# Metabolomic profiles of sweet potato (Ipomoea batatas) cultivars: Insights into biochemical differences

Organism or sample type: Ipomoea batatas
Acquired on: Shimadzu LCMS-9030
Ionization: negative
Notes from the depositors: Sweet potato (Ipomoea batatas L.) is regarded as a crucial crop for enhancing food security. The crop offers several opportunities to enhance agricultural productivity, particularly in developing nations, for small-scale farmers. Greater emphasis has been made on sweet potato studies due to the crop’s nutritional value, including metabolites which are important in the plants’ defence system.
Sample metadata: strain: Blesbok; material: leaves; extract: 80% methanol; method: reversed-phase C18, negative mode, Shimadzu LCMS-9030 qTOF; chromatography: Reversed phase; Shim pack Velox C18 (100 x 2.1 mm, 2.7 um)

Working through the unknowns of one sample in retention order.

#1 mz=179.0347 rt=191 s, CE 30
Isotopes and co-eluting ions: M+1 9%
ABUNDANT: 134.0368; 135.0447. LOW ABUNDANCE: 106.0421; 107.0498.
[M-H]- of C9H8O4; probably Caffeic acid, O=C(O)C=Cc1ccc(O)c(O)c1 or a near isomer. Confidence 0.84.
Ranked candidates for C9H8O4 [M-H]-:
  Caffeic acid, O=C(O)C=Cc1ccc(O)c(O)c1 37%
  other 63%
Peaks:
  m/z 107.0498 C7H7O-
  m/z 134.0368 C8H6O2-•
  m/z 135.0447 C8H7O2-

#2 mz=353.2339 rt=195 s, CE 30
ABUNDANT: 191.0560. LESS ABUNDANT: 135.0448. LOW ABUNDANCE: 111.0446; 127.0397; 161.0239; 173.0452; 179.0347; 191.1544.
Ion formula C20H33O5-; adduct and structure open. Some main peaks are unassigned, so the spectrum may be mixed. The spectrum may be mixed.

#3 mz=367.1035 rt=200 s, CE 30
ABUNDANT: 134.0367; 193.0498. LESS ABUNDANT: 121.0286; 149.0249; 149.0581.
[M-H]- of C17H20O9; probably 3-O-Feruloylquinic acid, COc1cc(C=CC(=O)OC2CC(O)(C(=O)O)CC(O)C2O)ccc1O or a near isomer. Likely class: Cinnamic acids and derivatives. Confidence 0.81.
Ranked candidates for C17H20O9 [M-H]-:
  3-O-Feruloylquinic acid, COc1cc(C=CC(=O)OC2CC(O)(C(=O)O)CC(O)C2O)ccc1O 34%
  Methyl chlorogenate, COC(=O)C1(O)CC(O)C(O)C(OC(=O)C=Cc2ccc(O)c(O)c2)C1 14%
  COc1ccc(C=CC(=O)OC2CC(O)(C(=O)O)CC(O)C2O)cc1O 6%
  COc1cc(C=CC(=O)OC2CC(O)(OC=O)CC(O)C2O)ccc1O 4%
  other 42%
Peaks:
  m/z 121.0286 C7H5O2-
  m/z 134.0367 C8H6O2-•
  m/z 149.0249 C8H5O3-
  m/z 193.0498 C10H9O4-

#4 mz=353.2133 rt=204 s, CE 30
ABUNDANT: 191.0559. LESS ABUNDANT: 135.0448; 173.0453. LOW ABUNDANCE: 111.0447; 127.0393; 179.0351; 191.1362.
Ion formula probably C23H29O3-. This ion alone may not settle the call. Some main peaks are unassigned, so the spectrum may be mixed. The spectrum may be mixed.

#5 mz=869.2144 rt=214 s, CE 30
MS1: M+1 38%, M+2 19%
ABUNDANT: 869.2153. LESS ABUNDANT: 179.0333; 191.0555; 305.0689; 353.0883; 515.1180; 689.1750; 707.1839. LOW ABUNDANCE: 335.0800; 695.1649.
Ion formula probably C41H41O21-. Confidence 0.73.
Peaks:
  m/z 191.0555 C7H11O6-
  m/z 353.0883 C16H17O9-
  m/z 515.1180 C25H23O12-
  m/z 707.1839 C32H35O18-
  m/z 869.2153 precursor

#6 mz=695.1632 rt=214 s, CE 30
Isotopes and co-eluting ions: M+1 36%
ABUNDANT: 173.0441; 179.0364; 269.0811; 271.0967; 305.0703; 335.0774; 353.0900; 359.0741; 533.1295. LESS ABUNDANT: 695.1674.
Ion formula C34H31O16-; adduct and structure open. A better scan would help confirm this.

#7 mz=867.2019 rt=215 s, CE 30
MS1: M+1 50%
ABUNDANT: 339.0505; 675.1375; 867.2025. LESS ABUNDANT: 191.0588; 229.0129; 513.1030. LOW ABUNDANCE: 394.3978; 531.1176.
Ion formula probably C41H39O21-. Confidence 0.60.
Peaks:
  m/z 339.0505 C18H11O7-
  m/z 513.1030 C25H21O12-
  m/z 531.1176 C18H27O18-
  m/z 675.1375 C34H27O15-
  m/z 867.2025 precursor

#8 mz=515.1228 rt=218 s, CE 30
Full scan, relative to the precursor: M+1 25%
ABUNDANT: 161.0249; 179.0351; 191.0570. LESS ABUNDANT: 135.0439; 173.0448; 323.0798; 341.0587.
Ion formula C25H23O12-; adduct and structure open. Possibly formed in the source.

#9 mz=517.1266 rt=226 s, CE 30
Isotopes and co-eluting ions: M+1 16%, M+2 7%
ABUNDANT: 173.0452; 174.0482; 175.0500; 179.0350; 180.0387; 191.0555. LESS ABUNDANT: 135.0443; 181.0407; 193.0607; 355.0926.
[M-H]- of C25H24O12; probably Isochlorogenic acid A, O=C(C=Cc1ccc(O)c(O)c1)OC1CC(O)(C(=O)O)CC(OC(=O)C=Cc2ccc(O)c(O)c2)C1O or a near isomer. What was isolated is the M+2 isotope of that ion. Confidence 0.87.

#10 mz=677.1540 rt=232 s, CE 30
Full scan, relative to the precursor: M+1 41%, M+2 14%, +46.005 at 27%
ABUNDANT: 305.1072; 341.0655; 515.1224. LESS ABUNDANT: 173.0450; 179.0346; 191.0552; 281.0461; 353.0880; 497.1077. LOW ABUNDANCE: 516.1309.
C34H29O15-; most likely C34H30O15 as [M-H]-. No structure assigned. Confidence 0.99.
Ranked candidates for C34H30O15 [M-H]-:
  3,4,5-tricaffeoylquinic acid, O=C(C=Cc1ccc(O)c(O)c1)OC1CC(O)(C(=O)O)CC(OC(=O)C=Cc2ccc(O)c(O)c2)C1OC(=O)C=Cc1ccc(O)c(O)c1 29%
  1,3,5-Tricaffeoylquinic acid, O=C(C=Cc1ccc(O)c(O)c1)OC1CC(OC(=O)C=Cc2ccc(O)c(O)c2)(C(=O)O)CC(OC(=O)C=Cc2ccc(O)c(O)c2)C1O 4%
  O=C(C=Cc1ccc(O)c(O)c1)OC1CC(OC(=O)C=Cc2ccc(O)c(O)c2)(C(=O)O)CC(O)C1OC(=O)C=Cc1ccc(O)c(O)c1 3%
  other 64%
Peaks:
  m/z 173.0450 C7H9O5-
  m/z 179.0346 C9H7O4-
  m/z 191.0552 C7H11O6-
  m/z 281.0461 C16H9O5-
  m/z 341.0655 C18H13O7-
  m/z 353.0880 C16H17O9-
  m/z 497.1077 C25H21O11-

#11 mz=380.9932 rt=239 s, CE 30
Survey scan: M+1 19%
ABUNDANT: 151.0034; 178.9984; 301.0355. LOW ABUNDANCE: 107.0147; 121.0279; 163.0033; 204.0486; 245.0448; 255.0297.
[M-H]- of C15H10O10S; a weak lead is quercetin 3'-sulfate, O=c1c(O)c(-c2ccc(O)c(OS(=O)(=O)O)c2)oc2cc(O)cc(O)c12 or something close to it. Confidence 0.52.
Ranked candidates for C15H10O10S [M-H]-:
  Quercetin 3-O-sulfate, O=c1c(OS(=O)(=O)O)c(-c2ccc(O)c(O)c2)oc2cc(O)cc(O)c12 30%
  quercetin 3'-sulfate, O=c1c(O)c(-c2ccc(O)c(OS(=O)(=O)O)c2)oc2cc(O)cc(O)c12 19%
  O=c1c(O)c(-c2ccc(OS(=O)(=O)O)c(O)c2)oc2cc(O)cc(O)c12 11%
  other 40%
Peaks:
  m/z 245.0448 C13H9O5-
  m/z 301.0355 C15H9O7-

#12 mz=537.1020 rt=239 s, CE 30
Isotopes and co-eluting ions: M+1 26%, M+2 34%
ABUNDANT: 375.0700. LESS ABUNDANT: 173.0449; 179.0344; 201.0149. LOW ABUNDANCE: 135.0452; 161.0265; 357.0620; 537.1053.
[M+Na-2H]- of C25H24O12, probably 3,4-di-O-caffeoylquinic acid, O=C(C=Cc1ccc(O)c(O)c1)OC1CC(O)(C(=O)O)CC(O)C1OC(=O)C=Cc1ccc(O)c(O)c1. This ion alone may not settle the call. Confidence 0.74.
Peaks:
  m/z 135.0452 C8H7O2- (*C=Cc1ccc(O)c(O)c1)
  m/z 173.0449 C7H9O5-
  m/z 179.0344 C9H7O4- caffeate
  m/z 375.0700 C16H16NaO9-
  m/z 537.1053 precursor

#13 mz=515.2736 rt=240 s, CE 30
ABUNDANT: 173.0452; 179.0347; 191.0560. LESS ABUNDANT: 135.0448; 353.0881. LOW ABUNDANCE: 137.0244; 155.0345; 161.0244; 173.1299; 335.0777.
Formula candidates: C23H39N4O9-, score 0.25. The spectrum may be mixed.

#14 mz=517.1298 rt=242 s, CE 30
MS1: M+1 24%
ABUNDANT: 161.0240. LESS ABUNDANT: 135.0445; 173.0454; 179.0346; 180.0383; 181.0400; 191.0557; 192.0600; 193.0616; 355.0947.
[M-H]- of C25H24O12; a weak lead is Isochlorogenic acid A, O=C(C=Cc1ccc(O)c(O)c1)OC1CC(O)(C(=O)O)CC(OC(=O)C=Cc2ccc(O)c(O)c2)C1O or something close to it. What was isolated is the M+2 isotope of that ion. Confidence 0.53.

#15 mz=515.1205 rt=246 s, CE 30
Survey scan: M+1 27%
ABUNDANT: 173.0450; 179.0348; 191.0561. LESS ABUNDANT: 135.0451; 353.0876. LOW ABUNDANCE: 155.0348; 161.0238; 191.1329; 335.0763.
[M-H]- of C25H24O12, probably 3,4-di-O-caffeoylquinic acid, O=C(C=Cc1ccc(O)c(O)c1)OC1CC(O)(C(=O)O)CC(O)C1OC(=O)C=Cc1ccc(O)c(O)c1. Confidence 0.70.
Ranked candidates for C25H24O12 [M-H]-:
  3,4-di-O-caffeoylquinic acid, O=C(C=Cc1ccc(O)c(O)c1)OC1CC(O)(C(=O)O)CC(O)C1OC(=O)C=Cc1ccc(O)c(O)c1 70%
  Isochlorogenic acid A, O=C(C=Cc1ccc(O)c(O)c1)OC1CC(O)(C(=O)O)CC(OC(=O)C=Cc2ccc(O)c(O)c2)C1O 5%
  other 25%
Peaks:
  m/z 135.0451 C8H7O2- (*C=Cc1ccc(O)c(O)c1)
  m/z 155.0348 C7H7O4-
  m/z 161.0238 C9H5O3- (*C(=O)C=Cc1ccc(O)c(O)c1)
  m/z 173.0450 C7H9O5-
  m/z 179.0348 C9H7O4- caffeate
  m/z 191.0561 C7H11O6- quinate
  m/z 353.0876 C16H17O9-

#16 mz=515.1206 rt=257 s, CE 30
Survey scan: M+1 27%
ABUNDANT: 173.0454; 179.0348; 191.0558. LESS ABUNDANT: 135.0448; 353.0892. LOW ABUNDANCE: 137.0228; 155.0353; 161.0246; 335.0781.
[M-H]- of C25H24O12, probably 3,4-di-O-caffeoylquinic acid, O=C(C=Cc1ccc(O)c(O)c1)OC1CC(O)(C(=O)O)CC(O)C1OC(=O)C=Cc1ccc(O)c(O)c1. Confidence 0.70.
Ranked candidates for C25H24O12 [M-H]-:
  3,4-di-O-caffeoylquinic acid, O=C(C=Cc1ccc(O)c(O)c1)OC1CC(O)(C(=O)O)CC(O)C1OC(=O)C=Cc1ccc(O)c(O)c1 70%
  Isochlorogenic acid A, O=C(C=Cc1ccc(O)c(O)c1)OC1CC(O)(C(=O)O)CC(OC(=O)C=Cc2ccc(O)c(O)c2)C1O 5%
  other 25%
Peaks:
  m/z 135.0448 C8H7O2- (*C=Cc1ccc(O)c(O)c1)
  m/z 161.0246 C9H5O3- (*C(=O)C=Cc1ccc(O)c(O)c1)
  m/z 173.0454 C7H9O5-
  m/z 179.0348 C9H7O4- caffeate
  m/z 191.0558 C7H11O6- quinate

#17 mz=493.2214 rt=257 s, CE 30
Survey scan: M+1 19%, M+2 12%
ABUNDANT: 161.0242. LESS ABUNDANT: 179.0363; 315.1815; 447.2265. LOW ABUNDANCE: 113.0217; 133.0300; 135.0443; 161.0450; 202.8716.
No annotation.

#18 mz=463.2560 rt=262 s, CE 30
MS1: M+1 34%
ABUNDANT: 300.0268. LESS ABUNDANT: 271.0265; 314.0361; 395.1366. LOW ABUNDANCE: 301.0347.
Ion formula probably C22H39O10-. A better scan would help confirm this. Some main peaks are unassigned, so the spectrum may be mixed.

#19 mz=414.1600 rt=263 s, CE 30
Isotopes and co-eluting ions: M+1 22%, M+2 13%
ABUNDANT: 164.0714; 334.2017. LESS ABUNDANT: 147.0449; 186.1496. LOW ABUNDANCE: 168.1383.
C19H28NO7S-; most likely C19H29NO7S as [M-H]-. No structure assigned. Likely class: Carboxylic acids and derivatives. Confidence 0.89.
Ranked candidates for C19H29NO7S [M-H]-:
  O=C(CCCCCCCCCOS(=O)(=O)O)NC(Cc1ccccc1)C(=O)O (in silico) 14%
  other 86%
Peaks:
  m/z 147.0449 C9H7O2-
  m/z 164.0714 C9H10NO2-
  m/z 168.1383 C10H18NO-
  m/z 186.1496 C10H20NO2-
  m/z 334.2017 C19H28NO4-

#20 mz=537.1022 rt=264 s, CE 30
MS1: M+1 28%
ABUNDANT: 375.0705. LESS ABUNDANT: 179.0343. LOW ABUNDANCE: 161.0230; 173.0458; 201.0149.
[M+Na-2H]- of C25H24O12, probably 3,4-di-O-caffeoylquinic acid, O=C(C=Cc1ccc(O)c(O)c1)OC1CC(O)(C(=O)O)CC(O)C1OC(=O)C=Cc1ccc(O)c(O)c1. This ion alone may not settle the call. Confidence 0.73.
Peaks:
  m/z 173.0458 C7H9O5-
  m/z 179.0343 C9H7O4- caffeate

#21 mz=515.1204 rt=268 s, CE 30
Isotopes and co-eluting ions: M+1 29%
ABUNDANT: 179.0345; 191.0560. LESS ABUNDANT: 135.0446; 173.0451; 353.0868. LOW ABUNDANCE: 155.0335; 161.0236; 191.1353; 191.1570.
[M-H]- of C25H24O12, probably 3,4-di-O-caffeoylquinic acid, O=C(C=Cc1ccc(O)c(O)c1)OC1CC(O)(C(=O)O)CC(O)C1OC(=O)C=Cc1ccc(O)c(O)c1. Likely class: Organooxygen compounds. Confidence 0.70.
Ranked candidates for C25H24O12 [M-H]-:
  3,4-di-O-caffeoylquinic acid, O=C(C=Cc1ccc(O)c(O)c1)OC1CC(O)(C(=O)O)CC(O)C1OC(=O)C=Cc1ccc(O)c(O)c1 70%
  Isochlorogenic acid A, O=C(C=Cc1ccc(O)c(O)c1)OC1CC(O)(C(=O)O)CC(OC(=O)C=Cc2ccc(O)c(O)c2)C1O 5%
  other 25%
Peaks:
  m/z 135.0446 C8H7O2- (*C=Cc1ccc(O)c(O)c1)
  m/z 161.0236 C9H5O3- (*C(=O)C=Cc1ccc(O)c(O)c1)
  m/z 173.0451 C7H9O5-
  m/z 179.0345 C9H7O4- caffeate
  m/z 191.0560 C7H11O6- quinate
  m/z 353.0868 C16H17O9-

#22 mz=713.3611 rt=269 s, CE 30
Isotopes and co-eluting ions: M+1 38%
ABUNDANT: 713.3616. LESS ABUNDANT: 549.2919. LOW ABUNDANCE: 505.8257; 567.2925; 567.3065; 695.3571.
Ion formula probably C32H57O17-. A better scan would help confirm this.

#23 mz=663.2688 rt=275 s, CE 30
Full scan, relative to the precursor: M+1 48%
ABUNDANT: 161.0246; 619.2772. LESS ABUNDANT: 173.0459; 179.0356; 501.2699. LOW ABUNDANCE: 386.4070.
C33H43O14-; most likely C33H44O14 as [M-H]-. No structure assigned. Confidence 0.72.
Peaks:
  m/z 161.0246 C9H5O3-
  m/z 173.0459 C7H9O5-
  m/z 179.0356 C9H7O4-
  m/z 619.2772 C32H43O12-

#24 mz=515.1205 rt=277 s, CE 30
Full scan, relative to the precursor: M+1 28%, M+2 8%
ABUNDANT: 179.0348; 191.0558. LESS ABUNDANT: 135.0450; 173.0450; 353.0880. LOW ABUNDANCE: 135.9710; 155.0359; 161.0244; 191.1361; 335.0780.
[M-H]- of C25H24O12, probably 3,4-di-O-caffeoylquinic acid, O=C(C=Cc1ccc(O)c(O)c1)OC1CC(O)(C(=O)O)CC(O)C1OC(=O)C=Cc1ccc(O)c(O)c1. Confidence 0.70.
Ranked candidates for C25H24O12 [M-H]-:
  3,4-di-O-caffeoylquinic acid, O=C(C=Cc1ccc(O)c(O)c1)OC1CC(O)(C(=O)O)CC(O)C1OC(=O)C=Cc1ccc(O)c(O)c1 70%
  Isochlorogenic acid A, O=C(C=Cc1ccc(O)c(O)c1)OC1CC(O)(C(=O)O)CC(OC(=O)C=Cc2ccc(O)c(O)c2)C1O 5%
  other 25%
Peaks:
  m/z 135.0450 C8H7O2- (*C=Cc1ccc(O)c(O)c1)
  m/z 161.0244 C9H5O3- (*C(=O)C=Cc1ccc(O)c(O)c1)
  m/z 173.0450 C7H9O5-
  m/z 179.0348 C9H7O4- caffeate
  m/z 191.0558 C7H11O6- quinate
  m/z 353.0880 C16H17O9-

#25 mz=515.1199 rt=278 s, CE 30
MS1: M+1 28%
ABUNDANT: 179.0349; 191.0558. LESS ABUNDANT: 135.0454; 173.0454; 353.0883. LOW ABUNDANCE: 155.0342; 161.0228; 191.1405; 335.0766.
[M-H]- of C25H24O12, probably 3,4-di-O-caffeoylquinic acid, O=C(C=Cc1ccc(O)c(O)c1)OC1CC(O)(C(=O)O)CC(O)C1OC(=O)C=Cc1ccc(O)c(O)c1. Confidence 0.70.
Ranked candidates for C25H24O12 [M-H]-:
  3,4-di-O-caffeoylquinic acid, O=C(C=Cc1ccc(O)c(O)c1)OC1CC(O)(C(=O)O)CC(O)C1OC(=O)C=Cc1ccc(O)c(O)c1 70%
  Isochlorogenic acid A, O=C(C=Cc1ccc(O)c(O)c1)OC1CC(O)(C(=O)O)CC(OC(=O)C=Cc2ccc(O)c(O)c2)C1O 5%
  other 25%
Peaks:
  m/z 135.0454 C8H7O2- (*C=Cc1ccc(O)c(O)c1)
  m/z 155.0342 C7H7O4-
  m/z 173.0454 C7H9O5-
  m/z 179.0349 C9H7O4- caffeate
  m/z 191.0558 C7H11O6- quinate
  m/z 353.0883 C16H17O9-

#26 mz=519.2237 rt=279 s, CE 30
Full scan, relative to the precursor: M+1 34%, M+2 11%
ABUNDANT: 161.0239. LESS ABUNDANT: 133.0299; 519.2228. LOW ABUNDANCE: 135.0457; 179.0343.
Ion formula probably C27H35O10-. Confidence 0.73.
Peaks:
  m/z 133.0299 C8H5O2-
  m/z 135.0457 C8H7O2-
  m/z 161.0239 C9H5O3-
  m/z 179.0343 C9H7O4-
  m/z 519.2228 precursor

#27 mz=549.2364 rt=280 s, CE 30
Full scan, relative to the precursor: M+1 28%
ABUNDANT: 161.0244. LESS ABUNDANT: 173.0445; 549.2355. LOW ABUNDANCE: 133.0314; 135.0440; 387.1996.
Ion formula probably C28H37O11-. A better scan would help confirm this. Confidence 0.74.
Peaks:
  m/z 161.0244 C9H5O3-
  m/z 173.0445 C7H9O5-
  m/z 549.2355 precursor

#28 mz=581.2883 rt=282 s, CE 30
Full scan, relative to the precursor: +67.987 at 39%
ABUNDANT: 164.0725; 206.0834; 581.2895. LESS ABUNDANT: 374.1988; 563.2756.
Ion formula probably C30H43O11-. What was isolated is the M+2 isotope of that ion.

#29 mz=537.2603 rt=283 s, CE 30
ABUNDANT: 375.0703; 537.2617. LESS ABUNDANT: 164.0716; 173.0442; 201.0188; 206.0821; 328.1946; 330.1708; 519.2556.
Ion formula probably C30H37N2O7-. Confidence 0.80. The spectrum may be mixed.
Peaks:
  m/z 164.0716 C9H10NO2-
  m/z 206.0821 C11H12NO3-
  m/z 328.1946 C23H24N2-•
  m/z 330.1708 C19H24NO4-
  m/z 537.2617 precursor

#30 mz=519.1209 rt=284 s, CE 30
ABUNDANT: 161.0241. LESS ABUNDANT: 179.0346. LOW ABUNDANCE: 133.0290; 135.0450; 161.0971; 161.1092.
Formula candidates: C21H29O11P2-, score 0.70. If right, neutral C21H30O11P2, [M-H]-. Under C21H29O11P2-: fragments: 179.0346 C9H7O4-, 161.0241 C9H5O3-, 135.0450 C8H7O2-, 133.0290 C8H5O2-. The spectrum may be mixed.
